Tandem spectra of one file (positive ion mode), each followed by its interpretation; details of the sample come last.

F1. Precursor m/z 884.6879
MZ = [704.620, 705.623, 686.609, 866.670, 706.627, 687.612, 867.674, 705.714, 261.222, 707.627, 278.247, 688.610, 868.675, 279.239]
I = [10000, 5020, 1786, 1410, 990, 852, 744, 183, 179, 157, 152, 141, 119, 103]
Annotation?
A weak lead: HexCer 44:3;O5, C50H93NO11, [M+H]+. RT = 912 s.
Assigned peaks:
866.670: C50H92NO10+ loss of H2O
704.620: C44H82NO5+
686.609: C44H80NO4+

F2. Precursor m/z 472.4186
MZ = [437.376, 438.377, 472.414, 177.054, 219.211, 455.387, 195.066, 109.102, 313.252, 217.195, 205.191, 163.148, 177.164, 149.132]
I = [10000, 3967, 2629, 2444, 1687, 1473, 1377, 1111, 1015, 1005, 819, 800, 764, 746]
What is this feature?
Ion formula C31H54NO2+; adduct and structure open. This scan alone may not settle the call. RT = 901 s.
Assigned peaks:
472.414: precursor
455.387: C31H51O2+ loss of NH3
437.376: C31H49O+ loss of H2O + NH3
313.252: C22H33O+
219.211: C16H27+
217.195: C16H25+
177.164: C13H21+
163.148: C12H19+
109.102: C8H13+

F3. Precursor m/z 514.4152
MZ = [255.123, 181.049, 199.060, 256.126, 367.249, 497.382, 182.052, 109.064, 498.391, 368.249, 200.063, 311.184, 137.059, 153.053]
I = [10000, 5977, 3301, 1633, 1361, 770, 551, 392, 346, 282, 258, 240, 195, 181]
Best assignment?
Ion formula probably C29H56NO6+. This scan alone may not settle the call. RT = 926 s.
Assigned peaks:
497.382: C29H53O6+ loss of NH3
255.123: C13H19O5+
199.060: C9H11O5+
181.049: C9H9O4+

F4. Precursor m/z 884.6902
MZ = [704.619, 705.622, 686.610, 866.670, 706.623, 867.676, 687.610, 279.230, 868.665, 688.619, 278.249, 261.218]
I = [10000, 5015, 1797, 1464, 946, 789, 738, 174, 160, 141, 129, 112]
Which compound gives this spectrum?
A weak lead: HexCer 44:3;O5, C50H93NO11, [M+H]+. RT = 910 s.
Assigned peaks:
866.670: C50H92NO10+ loss of H2O
704.619: C44H82NO5+
686.610: C44H80NO4+

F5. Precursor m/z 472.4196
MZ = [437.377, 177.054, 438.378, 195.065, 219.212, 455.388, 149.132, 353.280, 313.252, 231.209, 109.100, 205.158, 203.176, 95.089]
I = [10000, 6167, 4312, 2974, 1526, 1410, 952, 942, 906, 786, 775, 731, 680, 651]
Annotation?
C31H54NO2+; most likely C31H50O2 as [M+NH4]+. No structure assigned. RT = 902 s

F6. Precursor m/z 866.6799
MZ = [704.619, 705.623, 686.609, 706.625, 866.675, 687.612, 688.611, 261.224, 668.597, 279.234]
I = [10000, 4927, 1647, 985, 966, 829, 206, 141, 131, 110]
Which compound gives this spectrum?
A weak lead: HexCer 44:3;O5, C50H93NO11, [M+H-H2O]+. RT = 912 s.
Assigned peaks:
866.675: precursor
704.619: C44H82NO5+
686.609: C44H80NO4+

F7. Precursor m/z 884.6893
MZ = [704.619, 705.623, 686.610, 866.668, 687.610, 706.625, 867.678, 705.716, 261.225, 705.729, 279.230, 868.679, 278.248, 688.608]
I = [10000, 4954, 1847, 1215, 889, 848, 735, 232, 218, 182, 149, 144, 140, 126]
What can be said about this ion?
A weak lead: HexCer 44:3;O5, C50H93NO11, [M+H]+. RT = 911 s.
Assigned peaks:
866.668: C50H92NO10+ loss of H2O
704.619: C44H82NO5+
686.610: C44H80NO4+

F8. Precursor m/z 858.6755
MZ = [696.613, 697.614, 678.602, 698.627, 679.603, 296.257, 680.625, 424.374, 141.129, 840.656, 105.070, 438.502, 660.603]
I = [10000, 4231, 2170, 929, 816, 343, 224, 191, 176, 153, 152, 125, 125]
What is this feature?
A weak lead: HexCer 42:2;O5, C48H91NO11, [M+H]+. This scan alone may not settle the call. RT = 929 s.
Assigned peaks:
698.627: C42H84NO6+
696.613: C42H82NO6+
678.602: C42H80NO5+

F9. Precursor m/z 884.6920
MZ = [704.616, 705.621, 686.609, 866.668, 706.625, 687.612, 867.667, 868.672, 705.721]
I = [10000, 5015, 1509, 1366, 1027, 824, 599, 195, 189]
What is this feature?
A weak lead: HexCer 44:3;O5, C50H93NO11, [M+H]+. RT = 915 s.
Assigned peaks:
866.668: C50H92NO10+ loss of H2O
704.616: C44H82NO5+
686.609: C44H80NO4+

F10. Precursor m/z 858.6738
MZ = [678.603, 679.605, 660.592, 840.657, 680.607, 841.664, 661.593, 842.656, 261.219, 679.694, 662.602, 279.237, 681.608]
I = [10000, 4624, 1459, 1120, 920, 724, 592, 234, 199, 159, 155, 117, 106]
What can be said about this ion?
Probably HexCer 42:2;O5, C48H91NO11, as [M+H]+. RT = 894 s.
Assigned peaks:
840.657: C48H90NO10+ loss of H2O
678.603: C42H80NO5+
660.592: C42H78NO4+

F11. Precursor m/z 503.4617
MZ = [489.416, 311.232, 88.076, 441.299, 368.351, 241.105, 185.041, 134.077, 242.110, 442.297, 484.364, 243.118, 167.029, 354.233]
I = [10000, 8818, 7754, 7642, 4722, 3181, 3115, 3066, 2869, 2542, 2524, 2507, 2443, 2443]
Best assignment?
Small ions: 88.076 C4H10NO+. RT = 891 s

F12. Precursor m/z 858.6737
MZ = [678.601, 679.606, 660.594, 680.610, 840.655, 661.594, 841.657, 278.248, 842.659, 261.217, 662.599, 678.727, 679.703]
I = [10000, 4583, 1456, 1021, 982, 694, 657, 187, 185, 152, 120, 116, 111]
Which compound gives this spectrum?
Probably HexCer 42:2;O5, C48H91NO11, as [M+H]+. RT = 895 s.
Assigned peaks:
840.655: C48H90NO10+ loss of H2O
678.601: C42H80NO5+
660.594: C42H78NO4+

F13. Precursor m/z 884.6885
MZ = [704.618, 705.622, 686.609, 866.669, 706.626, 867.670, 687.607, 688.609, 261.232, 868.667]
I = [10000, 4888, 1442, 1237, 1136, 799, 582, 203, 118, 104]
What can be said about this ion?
A weak lead: HexCer 44:3;O5, C50H93NO11, [M+H]+. RT = 906 s.
Assigned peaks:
866.669: C50H92NO10+ loss of H2O
704.618: C44H82NO5+
686.609: C44H80NO4+

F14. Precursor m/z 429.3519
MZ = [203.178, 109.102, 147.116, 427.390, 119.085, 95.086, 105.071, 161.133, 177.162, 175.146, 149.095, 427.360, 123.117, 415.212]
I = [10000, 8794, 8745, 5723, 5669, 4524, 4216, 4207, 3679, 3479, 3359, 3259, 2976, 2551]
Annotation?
Small ions: 123.117 C9H15+, 109.102 C8H13+, 95.086 C7H11+. RT = 892 s

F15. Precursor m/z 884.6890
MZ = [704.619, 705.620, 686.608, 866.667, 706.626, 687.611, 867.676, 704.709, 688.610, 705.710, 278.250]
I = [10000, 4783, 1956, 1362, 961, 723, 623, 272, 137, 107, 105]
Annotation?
A weak lead: HexCer 44:3;O5, C50H93NO11, [M+H]+. RT = 907 s.
Assigned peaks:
866.667: C50H92NO10+ loss of H2O
704.619: C44H82NO5+
686.608: C44H80NO4+

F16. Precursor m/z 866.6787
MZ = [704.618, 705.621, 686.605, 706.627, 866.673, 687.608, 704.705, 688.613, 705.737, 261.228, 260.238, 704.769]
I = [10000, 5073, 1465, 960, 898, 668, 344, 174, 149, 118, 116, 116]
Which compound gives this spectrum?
A weak lead: HexCer 44:3;O5, C50H93NO11, [M+H-H2O]+. RT = 911 s.
Assigned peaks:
866.673: precursor
704.618: C44H82NO5+
686.605: C44H80NO4+

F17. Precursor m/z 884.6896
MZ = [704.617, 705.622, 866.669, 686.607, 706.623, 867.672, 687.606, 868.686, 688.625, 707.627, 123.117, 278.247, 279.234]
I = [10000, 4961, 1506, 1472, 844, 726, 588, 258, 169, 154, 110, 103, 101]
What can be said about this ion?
A weak lead: HexCer 44:3;O5, C50H93NO11, [M+H]+. RT = 915 s.
Assigned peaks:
866.669: C50H92NO10+ loss of H2O
704.617: C44H82NO5+
686.607: C44H80NO4+

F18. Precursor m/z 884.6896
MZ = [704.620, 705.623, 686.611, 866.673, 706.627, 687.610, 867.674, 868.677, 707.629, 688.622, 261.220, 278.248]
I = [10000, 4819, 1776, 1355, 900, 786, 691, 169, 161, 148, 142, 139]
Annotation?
A weak lead: HexCer 44:3;O5, C50H93NO11, [M+H]+. RT = 913 s.
Assigned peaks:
866.673: C50H92NO10+ loss of H2O
704.620: C44H82NO5+
686.611: C44H80NO4+

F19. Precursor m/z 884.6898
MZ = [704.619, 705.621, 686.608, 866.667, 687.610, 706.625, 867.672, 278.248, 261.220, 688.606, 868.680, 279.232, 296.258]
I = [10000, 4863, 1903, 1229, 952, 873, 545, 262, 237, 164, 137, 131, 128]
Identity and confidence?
A weak lead: HexCer 44:3;O5, C50H93NO11, [M+H]+. RT = 908 s.
Assigned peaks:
866.667: C50H92NO10+ loss of H2O
704.619: C44H82NO5+
686.608: C44H80NO4+

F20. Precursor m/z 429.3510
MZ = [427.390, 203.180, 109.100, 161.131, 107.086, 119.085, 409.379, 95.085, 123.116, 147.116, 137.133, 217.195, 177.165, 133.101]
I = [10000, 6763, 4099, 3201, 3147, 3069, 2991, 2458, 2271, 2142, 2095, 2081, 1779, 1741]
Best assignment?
Small ions: 137.133 C10H17+. RT = 891 s

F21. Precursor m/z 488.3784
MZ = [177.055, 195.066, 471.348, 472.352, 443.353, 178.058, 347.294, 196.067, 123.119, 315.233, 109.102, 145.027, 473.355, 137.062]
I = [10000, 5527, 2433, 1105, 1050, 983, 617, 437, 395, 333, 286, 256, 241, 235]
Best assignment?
C30H50NO4+; most likely C30H46O4 as [M+NH4]+. No structure assigned. RT = 918 s.
Assigned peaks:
471.348: C30H47O4+ loss of NH3
443.353: C29H47O3+ loss of CH3NO
347.294: C23H39O2+
195.066: C10H11O4+
177.055: C10H9O3+

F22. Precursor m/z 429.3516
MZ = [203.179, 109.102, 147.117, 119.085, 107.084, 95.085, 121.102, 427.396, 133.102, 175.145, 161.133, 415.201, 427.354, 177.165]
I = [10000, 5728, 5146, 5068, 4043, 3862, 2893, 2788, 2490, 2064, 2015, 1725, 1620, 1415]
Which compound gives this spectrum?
Ion formula probably C28H46NO2+. What was isolated is the M+1 isotope of that ion. RT = 896 s

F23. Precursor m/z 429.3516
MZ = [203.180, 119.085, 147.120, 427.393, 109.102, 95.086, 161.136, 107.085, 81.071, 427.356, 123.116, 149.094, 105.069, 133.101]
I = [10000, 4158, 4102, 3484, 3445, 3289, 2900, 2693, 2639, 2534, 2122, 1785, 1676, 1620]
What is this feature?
Small ions: 109.102 C8H13+, 95.086 C7H11+, 81.071 C6H9+. RT = 893 s

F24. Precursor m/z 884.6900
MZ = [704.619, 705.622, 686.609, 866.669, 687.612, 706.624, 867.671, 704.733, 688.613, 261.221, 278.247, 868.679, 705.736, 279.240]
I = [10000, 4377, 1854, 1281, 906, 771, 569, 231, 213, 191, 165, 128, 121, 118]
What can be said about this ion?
A weak lead: HexCer 44:3;O5, C50H93NO11, [M+H]+. RT = 909 s.
Assigned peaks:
866.669: C50H92NO10+ loss of H2O
704.619: C44H82NO5+
686.609: C44H80NO4+

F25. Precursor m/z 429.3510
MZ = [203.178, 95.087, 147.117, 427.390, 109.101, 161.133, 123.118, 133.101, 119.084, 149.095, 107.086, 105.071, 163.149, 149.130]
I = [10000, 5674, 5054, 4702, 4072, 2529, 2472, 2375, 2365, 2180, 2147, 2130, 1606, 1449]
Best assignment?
Small ions: 163.149 C12H19+, 123.118 C9H15+, 107.086 C8H11+, 95.087 C7H11+. Tentative formulas, best first: C27H45N2O2+, score 0.10. RT = 892 s

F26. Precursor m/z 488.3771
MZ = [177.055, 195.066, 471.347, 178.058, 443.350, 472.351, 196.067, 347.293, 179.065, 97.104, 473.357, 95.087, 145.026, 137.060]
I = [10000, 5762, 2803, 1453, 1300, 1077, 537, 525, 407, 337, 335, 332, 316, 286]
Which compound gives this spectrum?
C30H50NO4+; most likely C30H46O4 as [M+NH4]+. No structure assigned. RT = 917 s.
Assigned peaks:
471.347: C30H47O4+ loss of NH3
443.350: C29H47O3+ loss of CH3NO
347.293: C23H39O2+
195.066: C10H11O4+
177.055: C10H9O3+

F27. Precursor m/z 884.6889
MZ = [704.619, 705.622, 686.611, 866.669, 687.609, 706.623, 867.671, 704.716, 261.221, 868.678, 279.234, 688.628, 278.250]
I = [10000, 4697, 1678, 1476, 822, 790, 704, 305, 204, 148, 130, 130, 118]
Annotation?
A weak lead: HexCer 44:3;O5, C50H93NO11, [M+H]+. RT = 910 s.
Assigned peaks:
866.669: C50H92NO10+ loss of H2O
704.619: C44H82NO5+
686.611: C44H80NO4+

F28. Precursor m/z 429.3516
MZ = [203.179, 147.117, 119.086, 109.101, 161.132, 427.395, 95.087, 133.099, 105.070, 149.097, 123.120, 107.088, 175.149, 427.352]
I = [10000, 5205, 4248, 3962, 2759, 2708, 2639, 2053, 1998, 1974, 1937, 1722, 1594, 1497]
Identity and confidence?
Small ions: 95.087 C7H11+. RT = 894 s

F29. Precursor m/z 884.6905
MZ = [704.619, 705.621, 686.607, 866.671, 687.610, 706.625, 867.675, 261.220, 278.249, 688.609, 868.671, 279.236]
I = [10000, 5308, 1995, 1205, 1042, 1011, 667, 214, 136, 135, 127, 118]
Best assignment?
A weak lead: HexCer 44:3;O5, C50H93NO11, [M+H]+. RT = 914 s.
Assigned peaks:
866.671: C50H92NO10+ loss of H2O
704.619: C44H82NO5+
686.607: C44H80NO4+

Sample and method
Source given for the study: eudicotyledons
Instrument: Maxis II q-TOF
Preparation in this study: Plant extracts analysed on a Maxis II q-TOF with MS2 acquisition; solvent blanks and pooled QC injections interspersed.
Material: stem
Dataset: Various plant parts
